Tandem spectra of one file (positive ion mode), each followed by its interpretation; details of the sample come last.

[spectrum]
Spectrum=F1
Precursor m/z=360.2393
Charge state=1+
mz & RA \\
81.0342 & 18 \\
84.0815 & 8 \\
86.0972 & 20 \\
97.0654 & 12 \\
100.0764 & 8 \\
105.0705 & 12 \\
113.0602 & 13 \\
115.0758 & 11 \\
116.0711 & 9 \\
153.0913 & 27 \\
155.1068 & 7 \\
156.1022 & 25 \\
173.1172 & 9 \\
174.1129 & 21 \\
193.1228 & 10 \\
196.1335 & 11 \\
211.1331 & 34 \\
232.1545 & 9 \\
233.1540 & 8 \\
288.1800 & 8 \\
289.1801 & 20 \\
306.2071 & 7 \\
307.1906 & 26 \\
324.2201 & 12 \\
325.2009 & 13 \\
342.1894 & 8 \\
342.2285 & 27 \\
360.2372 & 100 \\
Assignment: Tentative composition C18H34NO6+. (p = 0.53). Retention time: 257 s.
Peak assignments: m/z 81.0342 C5H5O+; m/z 84.0815 C5H10N+; m/z 86.0972 C5H12N+; m/z 97.0654 C6H9O+; m/z 100.0764 C5H10NO+; m/z 105.0705 C8H9+; m/z 113.0602 C6H9O2+; m/z 115.0758 C6H11O2+; m/z 116.0711 C5H10NO2+; m/z 153.0913 C9H13O2+; m/z 155.1068 C9H15O2+; m/z 156.1022 C8H14NO2+; m/z 173.1172 C9H17O3+ (loss of C9H17NO3); m/z 174.1129 C8H16NO3+ (loss of C10H18O3); m/z 193.1228 C12H17O2+ (loss of C6H17NO4); m/z 196.1335 C11H18NO2+ (loss of C7H16O4); m/z 211.1331 C12H19O3+ (loss of C6H15NO3); m/z 232.1545 C11H22NO4+ (loss of C7H12O2); m/z 233.1540 C15H21O2+ (loss of C3H13NO4); m/z 288.1800 C14H26NO5+ (loss of C4H8O); m/z 289.1801 C18H25O3+ (loss of H9NO3); m/z 306.2071 C18H28NO3+ (loss of 3 H2O); m/z 307.1906 C18H27O4+ (loss of 2 H2O + NH3); m/z 325.2009 C18H29O5+ (loss of H2O + NH3); m/z 342.2285 C18H32NO5+ (loss of H2O); m/z 360.2372 C18H34NO6+ (precursor)

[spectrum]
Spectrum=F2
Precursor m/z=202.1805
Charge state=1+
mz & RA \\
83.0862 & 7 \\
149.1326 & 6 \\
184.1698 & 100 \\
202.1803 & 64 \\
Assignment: [M+H]+ of C11H23NO2; probably 11-aminoundecanoicacid, NCCCCCCCCCCC(=O)O or a near isomer. Likely class: Fatty Acyls. (p = 0.72). Retention time: 258 s.
Ranked candidates for C11H23NO2 [M+H]+: 11-aminoundecanoicacid, NCCCCCCCCCCC(=O)O (72%); 11-hydroxyundecanamide, NC(=O)CCCCCCCCCCO (5%); something else (23%)
Peak assignments: m/z 83.0862 C6H11+ (loss of C5H13NO2); m/z 149.1326 C11H17+ (loss of 2 H2O + NH3); m/z 184.1698 C11H22NO+ (loss of H2O); m/z 202.1803 C11H24NO2+ (precursor)

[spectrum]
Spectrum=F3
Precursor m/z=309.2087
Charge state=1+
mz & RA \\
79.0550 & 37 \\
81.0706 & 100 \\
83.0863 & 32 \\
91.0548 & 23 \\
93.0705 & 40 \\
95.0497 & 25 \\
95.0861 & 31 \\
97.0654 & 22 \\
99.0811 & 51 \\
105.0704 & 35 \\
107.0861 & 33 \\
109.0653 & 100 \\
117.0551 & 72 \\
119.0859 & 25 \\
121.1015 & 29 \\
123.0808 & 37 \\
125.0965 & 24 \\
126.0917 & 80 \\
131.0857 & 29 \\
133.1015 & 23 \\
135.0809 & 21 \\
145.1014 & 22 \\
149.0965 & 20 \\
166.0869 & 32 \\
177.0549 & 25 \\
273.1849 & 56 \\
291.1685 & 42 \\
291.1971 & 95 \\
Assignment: By mass alone: 145.1014 C11H13+, 133.1015 C10H13+, 131.0857 C10H11+, 121.1015 C9H13+, 119.0859 C9H11+, 109.0653 C7H9O+, 107.0861 C8H11+, 105.0704 C8H9+, 99.0811 C6H11O+, 97.0654 C6H9O+, 95.0861 C7H11+, 95.0497 C6H7O+, 93.0705 C7H9+, 91.0548 C7H7+, 83.0863 C6H11+, 81.0706 C6H9+, 79.0550 C6H7+. Formula: undetermined. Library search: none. Retention time: 259 s.

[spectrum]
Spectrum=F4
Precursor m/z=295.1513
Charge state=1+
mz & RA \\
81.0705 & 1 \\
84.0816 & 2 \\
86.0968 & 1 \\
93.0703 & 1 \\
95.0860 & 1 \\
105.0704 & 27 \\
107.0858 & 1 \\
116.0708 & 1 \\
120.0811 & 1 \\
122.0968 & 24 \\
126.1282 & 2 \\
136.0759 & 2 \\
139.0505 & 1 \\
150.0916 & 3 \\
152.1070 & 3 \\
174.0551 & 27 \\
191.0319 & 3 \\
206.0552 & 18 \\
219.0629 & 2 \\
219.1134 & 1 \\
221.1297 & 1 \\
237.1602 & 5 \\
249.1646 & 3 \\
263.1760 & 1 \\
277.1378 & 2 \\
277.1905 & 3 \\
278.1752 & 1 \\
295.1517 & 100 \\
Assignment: Tentative composition C14H24NaO5+. This spectrum alone may not be enough to confirm it. Retention time: 263 s.

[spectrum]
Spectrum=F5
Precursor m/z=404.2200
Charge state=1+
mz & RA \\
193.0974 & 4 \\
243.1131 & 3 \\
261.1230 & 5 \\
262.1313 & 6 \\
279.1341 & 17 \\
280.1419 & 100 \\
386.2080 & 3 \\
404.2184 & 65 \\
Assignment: Ranked ion formulas (unconfirmed): C21H30N3O5+ (score 0.14, explains 100%). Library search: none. Retention time: 263 s.

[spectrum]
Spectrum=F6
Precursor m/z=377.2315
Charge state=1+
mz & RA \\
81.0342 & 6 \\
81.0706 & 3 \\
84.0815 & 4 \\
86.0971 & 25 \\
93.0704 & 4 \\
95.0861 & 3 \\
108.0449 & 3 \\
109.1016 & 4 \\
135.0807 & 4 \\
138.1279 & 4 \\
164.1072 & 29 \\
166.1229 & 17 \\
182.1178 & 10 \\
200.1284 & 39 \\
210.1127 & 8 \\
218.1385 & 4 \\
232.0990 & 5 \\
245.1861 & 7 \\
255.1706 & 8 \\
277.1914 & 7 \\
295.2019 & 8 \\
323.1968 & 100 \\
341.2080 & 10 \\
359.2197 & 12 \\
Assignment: By mass alone: 86.0971 C5H12N+, 81.0342 C5H5O+. Formula: undetermined. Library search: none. Retention time: 267 s.

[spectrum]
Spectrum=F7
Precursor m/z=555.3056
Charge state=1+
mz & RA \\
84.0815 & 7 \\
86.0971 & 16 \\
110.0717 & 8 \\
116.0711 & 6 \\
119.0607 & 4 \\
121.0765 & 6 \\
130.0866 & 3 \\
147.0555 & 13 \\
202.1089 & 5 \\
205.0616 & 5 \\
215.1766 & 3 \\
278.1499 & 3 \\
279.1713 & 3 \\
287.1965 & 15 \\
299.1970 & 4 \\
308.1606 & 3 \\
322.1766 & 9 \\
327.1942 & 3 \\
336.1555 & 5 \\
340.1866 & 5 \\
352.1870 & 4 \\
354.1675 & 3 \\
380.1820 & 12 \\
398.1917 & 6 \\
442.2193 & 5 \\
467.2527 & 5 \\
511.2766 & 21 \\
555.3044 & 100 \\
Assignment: By mass alone: 130.0866 C6H12NO2+, 121.0765 C7H9N2+, 119.0607 C7H7N2+, 116.0711 C5H10NO2+, 86.0971 C5H12N+, 84.0815 C5H10N+. Formula: undetermined. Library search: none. Retention time: 268 s.

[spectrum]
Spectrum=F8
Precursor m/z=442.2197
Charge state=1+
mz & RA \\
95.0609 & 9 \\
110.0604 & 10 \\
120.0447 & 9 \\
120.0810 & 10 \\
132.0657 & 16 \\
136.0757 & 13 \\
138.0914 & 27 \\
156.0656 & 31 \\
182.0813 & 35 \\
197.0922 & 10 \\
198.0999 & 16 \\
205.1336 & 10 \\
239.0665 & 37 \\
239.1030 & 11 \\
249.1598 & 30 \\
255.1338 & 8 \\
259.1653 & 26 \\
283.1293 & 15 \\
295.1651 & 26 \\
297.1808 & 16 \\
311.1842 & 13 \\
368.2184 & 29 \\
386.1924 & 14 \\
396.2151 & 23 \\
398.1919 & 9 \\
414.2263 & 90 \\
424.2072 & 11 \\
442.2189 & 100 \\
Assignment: Precursor loses CO to 414.2263, CH2O2 to 396.2151, C2H2O3 to 368.2184. By mass alone: 132.0657 C5H10NO3+, 120.0810 C8H10N+, 110.0604 C6H8NO+, 95.0609 C5H7N2+. Ranked ion formulas (unconfirmed): C20H32N3O8+ (score 0.33, explains 100%). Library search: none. Retention time: 269 s.

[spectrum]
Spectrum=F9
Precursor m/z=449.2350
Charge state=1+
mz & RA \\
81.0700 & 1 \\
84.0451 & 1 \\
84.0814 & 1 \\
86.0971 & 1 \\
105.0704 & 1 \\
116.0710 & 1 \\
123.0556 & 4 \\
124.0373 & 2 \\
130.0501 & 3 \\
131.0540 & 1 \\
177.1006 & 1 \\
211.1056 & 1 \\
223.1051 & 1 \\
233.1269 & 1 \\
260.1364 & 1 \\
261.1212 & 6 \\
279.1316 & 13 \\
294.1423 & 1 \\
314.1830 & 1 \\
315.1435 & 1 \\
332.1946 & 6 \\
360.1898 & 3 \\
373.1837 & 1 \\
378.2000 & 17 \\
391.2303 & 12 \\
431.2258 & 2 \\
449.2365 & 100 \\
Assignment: Tentative composition C19H38NaO10+. This ion alone may not settle the call. Retention time: 272 s.

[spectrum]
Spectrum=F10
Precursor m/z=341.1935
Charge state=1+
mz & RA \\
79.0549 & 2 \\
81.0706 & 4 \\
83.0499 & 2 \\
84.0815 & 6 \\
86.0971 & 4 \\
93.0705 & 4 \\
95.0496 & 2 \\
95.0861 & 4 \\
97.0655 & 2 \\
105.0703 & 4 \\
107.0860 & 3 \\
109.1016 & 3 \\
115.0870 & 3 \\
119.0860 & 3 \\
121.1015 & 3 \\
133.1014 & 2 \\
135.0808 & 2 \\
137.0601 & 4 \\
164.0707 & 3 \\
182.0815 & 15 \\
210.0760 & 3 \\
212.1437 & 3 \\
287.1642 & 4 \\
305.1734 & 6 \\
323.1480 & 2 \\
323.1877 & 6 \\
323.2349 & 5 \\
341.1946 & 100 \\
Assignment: Precursor loses 2 H2O to 305.1734. By mass alone: 135.0808 C9H11O+, 133.1014 C10H13+, 121.1015 C9H13+, 119.0860 C9H11+, 115.0870 C5H11N2O+, 109.1016 C8H13+, 107.0860 C8H11+, 105.0703 C8H9+, 97.0655 C6H9O+, 95.0861 C7H11+, 95.0496 C6H7O+, 93.0705 C7H9+, 86.0971 C5H12N+, 84.0815 C5H10N+, 83.0499 C5H7O+, 81.0706 C6H9+, 79.0549 C6H7+. Formula: undetermined. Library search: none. Retention time: 273 s.

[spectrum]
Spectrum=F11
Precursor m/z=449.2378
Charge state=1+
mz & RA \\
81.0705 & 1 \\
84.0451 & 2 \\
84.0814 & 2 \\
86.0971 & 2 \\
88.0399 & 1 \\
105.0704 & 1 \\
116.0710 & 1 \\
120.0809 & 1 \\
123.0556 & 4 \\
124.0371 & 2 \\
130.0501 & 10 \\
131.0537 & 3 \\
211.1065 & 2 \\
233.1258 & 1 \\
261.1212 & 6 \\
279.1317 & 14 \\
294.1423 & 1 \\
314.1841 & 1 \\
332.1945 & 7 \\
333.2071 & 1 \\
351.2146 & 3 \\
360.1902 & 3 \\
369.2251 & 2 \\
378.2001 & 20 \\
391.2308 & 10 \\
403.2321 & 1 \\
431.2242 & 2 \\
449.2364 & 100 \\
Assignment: By mass alone: 130.0501 C5H8NO3+, 123.0556 C6H7N2O+, 116.0710 C5H10NO2+, 105.0704 C8H9+, 86.0971 C5H12N+, 84.0814 C5H10N+, 84.0451 C4H6NO+, 81.0705 C6H9+. Formula: undetermined. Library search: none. Retention time: 273 s.

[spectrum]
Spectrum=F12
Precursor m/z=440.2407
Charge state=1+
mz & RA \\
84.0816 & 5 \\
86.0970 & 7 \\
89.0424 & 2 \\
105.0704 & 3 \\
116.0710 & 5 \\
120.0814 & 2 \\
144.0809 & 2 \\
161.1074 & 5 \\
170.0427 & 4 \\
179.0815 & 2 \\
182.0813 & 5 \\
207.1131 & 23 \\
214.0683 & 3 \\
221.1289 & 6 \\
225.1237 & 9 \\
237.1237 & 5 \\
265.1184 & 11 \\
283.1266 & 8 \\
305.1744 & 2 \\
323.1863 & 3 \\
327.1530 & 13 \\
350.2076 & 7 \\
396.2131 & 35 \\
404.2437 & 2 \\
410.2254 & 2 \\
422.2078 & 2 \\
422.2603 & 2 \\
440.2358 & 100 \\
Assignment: By mass alone: 161.1074 C10H13N2+, 120.0814 C8H10N+, 116.0710 C5H10NO2+, 105.0704 C8H9+, 86.0970 C5H12N+, 84.0816 C5H10N+. Formula: undetermined. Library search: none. Retention time: 274 s.

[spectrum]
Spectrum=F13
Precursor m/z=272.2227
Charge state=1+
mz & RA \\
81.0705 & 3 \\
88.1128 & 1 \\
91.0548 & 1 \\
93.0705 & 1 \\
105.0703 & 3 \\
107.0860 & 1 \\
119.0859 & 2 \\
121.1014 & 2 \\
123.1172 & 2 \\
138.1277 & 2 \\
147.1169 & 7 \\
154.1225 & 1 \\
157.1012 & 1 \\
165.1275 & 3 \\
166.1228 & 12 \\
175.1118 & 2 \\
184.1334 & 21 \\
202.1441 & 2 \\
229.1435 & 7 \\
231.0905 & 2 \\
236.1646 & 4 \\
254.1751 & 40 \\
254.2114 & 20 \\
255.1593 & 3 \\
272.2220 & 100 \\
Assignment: Ion C15H30NO3+, likely [M+H]+ of C15H29NO3; structure open. Retention time: 278 s.

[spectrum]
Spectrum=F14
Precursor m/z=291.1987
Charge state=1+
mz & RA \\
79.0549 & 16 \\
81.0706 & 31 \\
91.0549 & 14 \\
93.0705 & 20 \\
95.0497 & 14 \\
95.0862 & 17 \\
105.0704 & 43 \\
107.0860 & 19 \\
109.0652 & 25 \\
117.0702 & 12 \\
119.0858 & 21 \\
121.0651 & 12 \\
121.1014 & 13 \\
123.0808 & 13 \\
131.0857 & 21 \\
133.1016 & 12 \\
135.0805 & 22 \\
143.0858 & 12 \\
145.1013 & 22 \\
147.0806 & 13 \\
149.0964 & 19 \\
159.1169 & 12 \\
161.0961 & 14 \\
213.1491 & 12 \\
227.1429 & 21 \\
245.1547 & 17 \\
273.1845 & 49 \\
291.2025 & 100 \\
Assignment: By mass alone: 91.0549 C7H7+, 81.0706 C6H9+, 79.0549 C6H7+. Formula: undetermined. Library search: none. Retention time: 278 s.

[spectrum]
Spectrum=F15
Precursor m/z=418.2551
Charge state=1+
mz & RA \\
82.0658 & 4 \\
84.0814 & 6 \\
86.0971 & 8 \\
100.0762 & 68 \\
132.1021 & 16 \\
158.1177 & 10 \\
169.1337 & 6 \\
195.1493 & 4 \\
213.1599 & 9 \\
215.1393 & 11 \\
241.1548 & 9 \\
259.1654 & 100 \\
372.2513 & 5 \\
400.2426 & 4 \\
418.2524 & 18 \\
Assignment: Tentative composition C19H36N3O7+. (p = 0.58). Retention time: 278 s.
Peak assignments: m/z 82.0658 C5H8N+; m/z 84.0814 C5H10N+; m/z 86.0971 C5H12N+; m/z 100.0762 C5H10NO+; m/z 132.1021 C6H14NO2+; m/z 158.1177 C8H16NO2+; m/z 169.1337 C9H17N2O+; m/z 195.1493 C11H19N2O+; m/z 213.1599 C11H21N2O2+; m/z 215.1393 C10H19N2O3+; m/z 241.1548 C12H21N2O3+ (loss of C7H15NO4); m/z 259.1654 C12H23N2O4+ (loss of C7H13NO3); m/z 372.2513 C18H34N3O5+ (loss of CH2O2); m/z 418.2524 C19H36N3O7+ (precursor)

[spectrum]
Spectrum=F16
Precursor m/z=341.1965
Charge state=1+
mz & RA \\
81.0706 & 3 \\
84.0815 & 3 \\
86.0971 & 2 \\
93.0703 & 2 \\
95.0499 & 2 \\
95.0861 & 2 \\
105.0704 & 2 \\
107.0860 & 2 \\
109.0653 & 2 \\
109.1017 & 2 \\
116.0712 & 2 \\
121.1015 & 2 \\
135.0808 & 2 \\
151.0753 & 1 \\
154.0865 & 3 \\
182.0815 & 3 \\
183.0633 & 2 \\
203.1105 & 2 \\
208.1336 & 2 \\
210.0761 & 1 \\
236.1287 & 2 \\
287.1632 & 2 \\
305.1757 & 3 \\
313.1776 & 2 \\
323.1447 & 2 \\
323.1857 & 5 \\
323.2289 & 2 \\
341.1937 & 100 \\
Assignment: Precursor loses H2O to 323.1857, 2 H2O to 305.1757. By mass alone: 135.0808 C9H11O+, 121.1015 C9H13+, 116.0712 C5H10NO2+, 109.1017 C8H13+, 109.0653 C7H9O+, 107.0860 C8H11+, 105.0704 C8H9+, 95.0861 C7H11+, 95.0499 C6H7O+, 93.0703 C7H9+, 86.0971 C5H12N+, 84.0815 C5H10N+, 81.0706 C6H9+. Formula: undetermined. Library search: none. Retention time: 279 s.

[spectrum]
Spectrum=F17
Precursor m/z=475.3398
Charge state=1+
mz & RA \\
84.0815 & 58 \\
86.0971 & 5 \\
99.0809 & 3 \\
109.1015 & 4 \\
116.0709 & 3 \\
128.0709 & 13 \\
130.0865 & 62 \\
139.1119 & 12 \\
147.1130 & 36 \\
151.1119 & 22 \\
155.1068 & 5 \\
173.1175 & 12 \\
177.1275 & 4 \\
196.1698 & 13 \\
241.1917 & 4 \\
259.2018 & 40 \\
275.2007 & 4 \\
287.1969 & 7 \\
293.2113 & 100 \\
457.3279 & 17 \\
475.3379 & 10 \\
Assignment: By mass alone: 147.1130 C6H15N2O2+, 139.1119 C9H15O+, 130.0865 C6H12NO2+, 128.0709 C6H10NO2+, 84.0815 C5H10N+. Ranked ion formulas (unconfirmed): C25H43N6O3+ (score 0.27, explains 100%); C24H47N2O7+ (score 0.10, explains 85%). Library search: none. Retention time: 280 s.

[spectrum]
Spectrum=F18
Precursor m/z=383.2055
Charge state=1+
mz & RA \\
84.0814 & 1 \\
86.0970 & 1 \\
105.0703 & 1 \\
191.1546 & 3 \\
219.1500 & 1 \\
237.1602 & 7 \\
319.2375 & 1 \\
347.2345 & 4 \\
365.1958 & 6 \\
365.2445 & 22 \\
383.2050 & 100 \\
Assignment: Precursor loses H2O to 365.1958. By mass alone: 84.0814 C5H10N+. Formula: undetermined. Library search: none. Retention time: 283 s.

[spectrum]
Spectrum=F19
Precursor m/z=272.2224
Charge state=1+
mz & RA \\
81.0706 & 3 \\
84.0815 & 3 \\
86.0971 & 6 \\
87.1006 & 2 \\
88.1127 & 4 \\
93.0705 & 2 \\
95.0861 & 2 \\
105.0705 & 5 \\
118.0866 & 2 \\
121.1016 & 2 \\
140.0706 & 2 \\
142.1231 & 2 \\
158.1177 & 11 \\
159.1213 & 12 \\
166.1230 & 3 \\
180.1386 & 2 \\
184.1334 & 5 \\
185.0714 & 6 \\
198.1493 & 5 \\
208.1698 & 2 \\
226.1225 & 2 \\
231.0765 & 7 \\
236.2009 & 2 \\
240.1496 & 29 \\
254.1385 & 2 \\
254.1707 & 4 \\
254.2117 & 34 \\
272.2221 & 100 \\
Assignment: Ion C15H30NO3+, likely [M+H]+ of C15H29NO3; structure open. (p = 0.85). Retention time: 283 s.
Ranked candidates for C15H29NO3 [M+H]+: CCC(C)CNC(=O)CCCCCCCCC(=O)O (in silico) (7%); CCCCCNC(=O)CCCCCCCCC(=O)O (in silico) (3%); something else (90%)
Peak assignments: m/z 81.0706 C6H9+ (loss of C9H21NO3); m/z 84.0815 C5H10N+ (loss of C10H20O3); m/z 86.0971 C5H12N+ (loss of C10H18O3); m/z 88.1127 C5H14N+ (loss of C10H16O3); m/z 93.0705 C7H9+ (loss of C8H21NO3); m/z 95.0861 C7H11+ (loss of C8H19NO3); m/z 105.0705 C8H9+ (loss of C7H21NO3); m/z 118.0866 C5H12NO2+ (loss of C10H18O); m/z 121.1016 C9H13+ (loss of C6H17NO3); m/z 140.0706 C7H10NO2+ (loss of C8H20O); m/z 142.1231 C8H16NO+ (loss of C7H14O2); m/z 158.1177 C8H16NO2+ (loss of C7H14O); m/z 184.1334 C10H18NO2+ (loss of C5H12O); m/z 198.1493 C11H20NO2+ (loss of C4H10O); m/z 208.1698 C13H22NO+ (loss of C2H8O2); m/z 236.2009 C15H26NO+ (loss of 2 H2O); m/z 254.2117 C15H28NO2+ (loss of H2O); m/z 272.2221 C15H30NO3+ (precursor)

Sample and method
Sample origin: Mus musculus
MS platform: Q Exactive
Preparation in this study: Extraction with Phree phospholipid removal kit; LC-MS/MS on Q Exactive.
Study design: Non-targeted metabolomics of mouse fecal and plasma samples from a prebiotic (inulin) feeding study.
Material: feces
Treatment: inulin prebiotic
Extract: Phree phospholipid removal kit
Title: Plasma and Fecal Samples
Accession: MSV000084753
